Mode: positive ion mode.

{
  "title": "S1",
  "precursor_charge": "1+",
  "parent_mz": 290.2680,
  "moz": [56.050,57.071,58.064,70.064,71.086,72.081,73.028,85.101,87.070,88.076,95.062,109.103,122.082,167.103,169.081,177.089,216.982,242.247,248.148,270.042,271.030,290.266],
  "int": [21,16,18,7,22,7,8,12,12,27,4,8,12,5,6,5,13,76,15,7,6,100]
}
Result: Tentative formulas, best first: C16H36NO3+, score 0.79. Under C16H36NO3+: fragments: 242.247 C15H32NO+, 122.082 C4H12NO3+, 88.076 C4H10NO+, 85.101 C6H13+, 73.028 C3H5O2+, 72.081 C4H10N+, 71.086 C5H11+, 58.064 C3H8N+, 56.050 C3H6N+. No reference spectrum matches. tR 82.1 min.

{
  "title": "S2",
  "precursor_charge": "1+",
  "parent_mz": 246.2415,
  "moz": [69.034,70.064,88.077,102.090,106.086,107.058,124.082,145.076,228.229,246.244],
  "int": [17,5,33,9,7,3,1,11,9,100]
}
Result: Best ion formula, uncertain: C14H32NO2+. The call may need more than this one scan. tR 81.9 min.

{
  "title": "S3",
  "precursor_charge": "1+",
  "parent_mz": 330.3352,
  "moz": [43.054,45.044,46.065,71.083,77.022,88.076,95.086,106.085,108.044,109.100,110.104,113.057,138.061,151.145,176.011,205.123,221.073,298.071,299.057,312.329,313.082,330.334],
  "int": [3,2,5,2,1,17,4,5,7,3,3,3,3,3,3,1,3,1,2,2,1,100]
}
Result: Best ion formula, uncertain: C20H44NO2+. Confidence 0.84. tR 82.7 min.
Structure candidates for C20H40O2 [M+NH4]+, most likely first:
eicosanoate, CCCCCCCCCCCCCCCCCCCC(=O)O, p=0.30
Methyl nonadecanoate, CCCCCCCCCCCCCCCCCCC(=O)OC, p=0.06
1-hydroxyicosan-3-one, CCCCCCCCCCCCCCCCCC(=O)CCO, p=0.04
something else, p=0.60
Peak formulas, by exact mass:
330.334: precursor
109.100: C8H13+
106.085: C4H12NO2+
95.086: C7H11+
88.076: C4H10NO+
46.065: C2H8N+
43.054: C3H7+

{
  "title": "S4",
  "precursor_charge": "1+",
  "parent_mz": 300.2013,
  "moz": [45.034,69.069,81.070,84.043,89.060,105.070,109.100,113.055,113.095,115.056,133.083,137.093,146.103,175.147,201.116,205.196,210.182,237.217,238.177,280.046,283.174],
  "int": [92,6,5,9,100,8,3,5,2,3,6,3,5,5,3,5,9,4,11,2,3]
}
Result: Likely Hexaethylene glycol, OCCOCCOCCOCCOCCOCCO (C12H26O7, [M+NH4]+). Confidence 0.87. tR 82.0 min.
Structure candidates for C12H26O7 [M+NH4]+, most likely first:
Hexaethylene glycol, OCCOCCOCCOCCOCCOCCO, p=0.87
something else, p=0.13
Peak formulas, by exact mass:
105.070: C8H9+
89.060: C4H9O2+ (piece *CCOCCO)
81.070: C6H9+
69.069: C5H9+
45.034: C2H5O+

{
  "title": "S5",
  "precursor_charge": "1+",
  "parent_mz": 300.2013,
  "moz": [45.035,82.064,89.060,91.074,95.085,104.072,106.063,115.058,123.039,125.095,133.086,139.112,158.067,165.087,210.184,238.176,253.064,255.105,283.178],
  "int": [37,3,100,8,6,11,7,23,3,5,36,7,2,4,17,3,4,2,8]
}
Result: Likely Hexaethylene glycol, OCCOCCOCCOCCOCCOCCO (C12H26O7, [M+NH4]+). Confidence 0.86. tR 82.9 min.
Structure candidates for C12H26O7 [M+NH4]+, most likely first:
Hexaethylene glycol, OCCOCCOCCOCCOCCOCCO, p=0.86
something else, p=0.14
Peak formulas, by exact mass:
139.112: C9H15O+
133.086: C6H13O3+ (piece *CCOCCOCCO)
95.085: C7H11+
89.060: C4H9O2+ (piece *CCOCCO)

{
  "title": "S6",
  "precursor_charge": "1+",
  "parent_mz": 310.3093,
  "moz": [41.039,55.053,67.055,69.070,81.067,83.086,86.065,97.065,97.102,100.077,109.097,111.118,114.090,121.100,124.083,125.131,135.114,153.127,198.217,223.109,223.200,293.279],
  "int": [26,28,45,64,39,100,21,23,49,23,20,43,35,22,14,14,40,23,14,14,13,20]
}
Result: A weak lead: FA 20:1 amide, C20H39NO, [M+H]+. Confidence 0.58. tR 83.0 min.
Peak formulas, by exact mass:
153.127: C10H17O+
121.100: C9H13+
97.102: C7H13+
97.065: C6H9O+
83.086: C6H11+
69.070: C5H9+
67.055: C5H7+
55.053: C4H7+
41.039: C3H5+

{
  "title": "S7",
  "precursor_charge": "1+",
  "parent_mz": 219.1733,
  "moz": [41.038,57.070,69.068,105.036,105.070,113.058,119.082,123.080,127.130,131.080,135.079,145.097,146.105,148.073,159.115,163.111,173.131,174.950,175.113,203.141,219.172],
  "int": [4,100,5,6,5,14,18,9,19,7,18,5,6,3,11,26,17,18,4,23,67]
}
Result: Precursor loses C2H6O to 173.131, C4H8 to 163.111. Small ions: 57.070 C4H9+. Tentative formulas, best first: C15H23O+, score 0.36. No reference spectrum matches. tR 82.0 min.

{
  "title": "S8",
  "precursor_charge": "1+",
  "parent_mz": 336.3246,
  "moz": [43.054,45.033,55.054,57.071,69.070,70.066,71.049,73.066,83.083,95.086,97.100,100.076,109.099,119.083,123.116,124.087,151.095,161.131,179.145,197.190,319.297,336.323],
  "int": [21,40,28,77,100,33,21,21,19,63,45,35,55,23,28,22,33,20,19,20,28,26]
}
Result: A weak lead: FA 22:2 amide, C22H41NO, [M+H]+. Confidence 0.58. tR 82.6 min.
Peak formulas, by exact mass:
336.323: precursor
319.297: C22H39O+ loss of NH3
197.190: C13H25O+
123.116: C9H15+
100.076: C5H10NO+
97.100: C7H13+
95.086: C7H11+
71.049: C4H7O+
69.070: C5H9+
57.071: C4H9+
55.054: C4H7+
45.033: C2H5O+
43.054: C3H7+

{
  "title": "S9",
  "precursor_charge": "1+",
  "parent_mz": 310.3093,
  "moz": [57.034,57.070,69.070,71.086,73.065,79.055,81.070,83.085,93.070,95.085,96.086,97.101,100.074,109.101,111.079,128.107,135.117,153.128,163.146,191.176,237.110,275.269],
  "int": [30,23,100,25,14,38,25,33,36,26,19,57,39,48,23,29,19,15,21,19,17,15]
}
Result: Probably FA 20:1 amide, C20H39NO, as [M+H]+. Confidence 0.74. tR 82.5 min.
Peak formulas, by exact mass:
153.128: C10H17O+
135.117: C10H15+
128.107: C7H14NO+
109.101: C8H13+
97.101: C7H13+
95.085: C7H11+
93.070: C7H9+
83.085: C6H11+
81.070: C6H9+
79.055: C6H7+
73.065: C4H9O+
71.086: C5H11+
69.070: C5H9+
57.070: C4H9+
57.034: C3H5O+

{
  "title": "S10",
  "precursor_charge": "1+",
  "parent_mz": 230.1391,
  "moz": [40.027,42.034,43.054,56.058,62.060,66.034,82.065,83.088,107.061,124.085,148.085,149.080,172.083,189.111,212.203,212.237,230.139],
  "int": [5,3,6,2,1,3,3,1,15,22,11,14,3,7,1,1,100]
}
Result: Best ion formula, uncertain: C12H16N5+. The call may need more than this one scan. tR 81.8 min.

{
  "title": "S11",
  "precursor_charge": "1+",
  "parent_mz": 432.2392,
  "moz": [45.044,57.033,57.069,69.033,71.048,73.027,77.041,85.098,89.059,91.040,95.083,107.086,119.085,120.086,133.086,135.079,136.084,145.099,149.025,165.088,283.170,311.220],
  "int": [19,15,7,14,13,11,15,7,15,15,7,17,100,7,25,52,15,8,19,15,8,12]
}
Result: Small ions: 133.086 C6H13O3+, 119.085 C9H11+, 107.086 C8H11+, 91.040 C3H7O3+, 89.059 C4H9O2+, 57.069 C4H9+, 57.033 C3H5O+. Commonly read as 133.086 (polyethylene glycol unit), though other structures fit. Formula: undetermined. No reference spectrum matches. tR 81.8 min.

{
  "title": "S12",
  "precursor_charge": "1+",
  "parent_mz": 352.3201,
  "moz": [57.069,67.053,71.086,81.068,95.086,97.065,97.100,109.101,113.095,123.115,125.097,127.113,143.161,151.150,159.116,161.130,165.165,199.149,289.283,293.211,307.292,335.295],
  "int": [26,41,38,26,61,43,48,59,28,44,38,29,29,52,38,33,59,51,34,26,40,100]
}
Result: Ion formula C22H42NO2+; adduct and structure open. tR 82.9 min.

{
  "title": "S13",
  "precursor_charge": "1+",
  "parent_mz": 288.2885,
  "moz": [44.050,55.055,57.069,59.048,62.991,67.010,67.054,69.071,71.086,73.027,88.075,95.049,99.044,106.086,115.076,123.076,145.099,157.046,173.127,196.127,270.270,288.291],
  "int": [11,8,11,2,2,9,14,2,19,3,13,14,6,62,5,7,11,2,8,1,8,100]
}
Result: Best ion formula, uncertain: C17H38NO2+. Confidence 0.88. tR 81.7 min.
Structure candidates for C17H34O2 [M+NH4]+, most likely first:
Methyl hexadecanoate, CCCCCCCCCCCCCCCC(=O)OC, p=0.30
FA 17:0, CCCCCCCCCCCCCCCCC(=O)O, p=0.15
something else, p=0.55
Peak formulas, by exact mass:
288.291: precursor
115.076: C6H11O2+
106.086: C4H12NO2+
88.075: C4H10NO+
73.027: C3H5O2+
71.086: C5H11+
67.054: C5H7+
55.055: C4H7+
44.050: C2H6N+

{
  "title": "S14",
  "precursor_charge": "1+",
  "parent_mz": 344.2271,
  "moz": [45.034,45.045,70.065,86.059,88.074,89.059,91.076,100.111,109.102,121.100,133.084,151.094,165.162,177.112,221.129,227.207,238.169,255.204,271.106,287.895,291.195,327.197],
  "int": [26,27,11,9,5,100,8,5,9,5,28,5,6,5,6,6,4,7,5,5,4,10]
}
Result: [M+NH4]+ of C14H30O8; best candidate, uncertain: heptaethylene glycol, OCCOCCOCCOCCOCCOCCOCCO. The call may need more than this one scan. Confidence 0.50. tR 82.0 min.
Structure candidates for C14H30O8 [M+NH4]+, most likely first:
heptaethylene glycol, OCCOCCOCCOCCOCCOCCOCCO, p=0.50
something else, p=0.50
Peak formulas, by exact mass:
177.112: C8H17O4+
89.059: C4H9O2+
45.034: C2H5O+

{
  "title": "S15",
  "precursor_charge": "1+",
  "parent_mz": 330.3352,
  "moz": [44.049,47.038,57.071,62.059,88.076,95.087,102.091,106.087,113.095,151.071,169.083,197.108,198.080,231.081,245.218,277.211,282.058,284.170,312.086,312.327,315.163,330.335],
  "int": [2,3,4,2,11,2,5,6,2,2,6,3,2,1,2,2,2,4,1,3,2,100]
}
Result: C20H44NO2+; most likely C20H43NO2 as [M+H]+. No structure assigned. Confidence 0.81. tR 81.9 min.
Structure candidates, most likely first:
2-[hexadecyl(2-hydroxyethyl)amino]ethanol, CCCCCCCCCCCCCCCCN(CCO)CCO as [M+H]+, p=0.39
eicosanoate, CCCCCCCCCCCCCCCCCCCC(=O)O as [M+NH4]+, p=0.13
Methyl nonadecanoate, CCCCCCCCCCCCCCCCCCC(=O)OC as [M+NH4]+, p=0.03
something else, p=0.45
Peak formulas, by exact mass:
330.335: precursor
312.327: C20H42NO+ loss of H2O
113.095: C7H13O+
106.087: C4H12NO2+
102.091: C5H12NO+
88.076: C4H10NO+
62.059: C2H8NO+
57.071: C4H9+
44.049: C2H6N+

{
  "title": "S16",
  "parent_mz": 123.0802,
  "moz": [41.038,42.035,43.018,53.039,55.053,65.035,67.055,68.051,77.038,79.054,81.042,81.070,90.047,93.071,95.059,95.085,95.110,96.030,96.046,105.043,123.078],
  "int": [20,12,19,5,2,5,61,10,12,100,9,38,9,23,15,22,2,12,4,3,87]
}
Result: Precursor loses CO to 95.085, CH2O to 93.071, C2H2O to 81.070, C2H6O to 77.038. Small ions: 95.085 C7H11+, 81.070 C6H9+, 79.054 C6H7+, 77.038 C6H5+, 67.055 C5H7+, 43.018 C2H3O+, 41.038 C3H5+. Formula: undetermined. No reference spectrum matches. tR 82.3 min.

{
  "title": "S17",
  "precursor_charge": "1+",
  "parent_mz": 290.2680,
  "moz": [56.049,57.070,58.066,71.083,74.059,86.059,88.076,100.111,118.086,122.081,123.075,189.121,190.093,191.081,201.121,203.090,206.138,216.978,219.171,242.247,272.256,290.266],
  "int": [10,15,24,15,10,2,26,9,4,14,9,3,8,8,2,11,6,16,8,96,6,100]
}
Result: C16H36NO3+; most likely C16H35NO3 as [M+H]+. No structure assigned. Likely class: Organonitrogen compounds. Confidence 0.75. tR 82.7 min.
Structure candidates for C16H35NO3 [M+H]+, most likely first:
N,N-bis(2-hydroxyethyl)dodecan-1-amine oxide, CCCCCCCCCCCC[N+]([O-])(CCO)CCO, p=0.38
something else, p=0.62
Peak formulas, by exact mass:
290.266: precursor
272.256: C16H34NO2+ loss of H2O
242.247: C15H32NO+ loss of CH4O2
122.081: C4H12NO3+
100.111: C6H14N+
88.076: C4H10NO+
74.059: C3H8NO+
58.066: C3H8N+
57.070: C4H9+
56.049: C3H6N+

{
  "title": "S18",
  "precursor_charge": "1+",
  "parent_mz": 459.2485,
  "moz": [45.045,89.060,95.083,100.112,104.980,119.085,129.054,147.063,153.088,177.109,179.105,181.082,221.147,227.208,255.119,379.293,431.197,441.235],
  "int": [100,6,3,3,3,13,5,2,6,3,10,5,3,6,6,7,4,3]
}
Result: Best ion formula, uncertain: C26H31N6O2+. The call may need more than this one scan. Confidence 0.73. tR 82.9 min.
Peak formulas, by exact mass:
181.082: C6H9N6O+
119.085: C9H11+

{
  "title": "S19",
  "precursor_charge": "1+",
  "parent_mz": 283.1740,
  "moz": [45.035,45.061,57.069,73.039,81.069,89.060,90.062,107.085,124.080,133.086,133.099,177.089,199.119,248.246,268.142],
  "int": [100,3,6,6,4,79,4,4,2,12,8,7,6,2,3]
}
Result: Best ion formula, uncertain: C12H27O7+. The call may need more than this one scan. tR 81.8 min.

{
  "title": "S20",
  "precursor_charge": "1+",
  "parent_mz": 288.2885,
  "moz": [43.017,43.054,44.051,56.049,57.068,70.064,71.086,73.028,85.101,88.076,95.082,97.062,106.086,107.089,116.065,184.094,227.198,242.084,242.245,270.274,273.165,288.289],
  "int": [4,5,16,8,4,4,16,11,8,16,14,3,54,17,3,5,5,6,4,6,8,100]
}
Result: C17H38NO2+; most likely C17H37NO2 as [M+H]+. No structure assigned. Confidence 0.76. tR 82.4 min.
Structure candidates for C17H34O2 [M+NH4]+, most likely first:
Methyl hexadecanoate, CCCCCCCCCCCCCCCC(=O)OC, p=0.12
FA 17:0, CCCCCCCCCCCCCCCCC(=O)O, p=0.11
something else, p=0.77
Peak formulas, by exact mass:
288.289: precursor
106.086: C4H12NO2+
88.076: C4H10NO+
85.101: C6H13+
73.028: C3H5O2+
71.086: C5H11+
56.049: C3H6N+
43.054: C3H7+
43.017: C2H3O+

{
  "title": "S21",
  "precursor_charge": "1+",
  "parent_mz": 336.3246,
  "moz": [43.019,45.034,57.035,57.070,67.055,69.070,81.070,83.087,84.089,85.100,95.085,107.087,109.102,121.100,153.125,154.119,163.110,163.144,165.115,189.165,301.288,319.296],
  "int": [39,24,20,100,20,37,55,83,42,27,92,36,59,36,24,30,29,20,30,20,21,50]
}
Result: A weak lead: FA 22:2 amide, C22H41NO, [M+H]+. tR 82.0 min.

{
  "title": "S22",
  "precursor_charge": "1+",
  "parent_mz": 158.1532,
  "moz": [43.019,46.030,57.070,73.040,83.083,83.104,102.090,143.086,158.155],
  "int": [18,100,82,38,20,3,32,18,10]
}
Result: Ion formula C9H20NO+; adduct and structure open. A better scan would help confirm this. tR 83.0 min.

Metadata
Organism: Homo sapiens
Instrument: 6545 Q-TOF LC/MS
Study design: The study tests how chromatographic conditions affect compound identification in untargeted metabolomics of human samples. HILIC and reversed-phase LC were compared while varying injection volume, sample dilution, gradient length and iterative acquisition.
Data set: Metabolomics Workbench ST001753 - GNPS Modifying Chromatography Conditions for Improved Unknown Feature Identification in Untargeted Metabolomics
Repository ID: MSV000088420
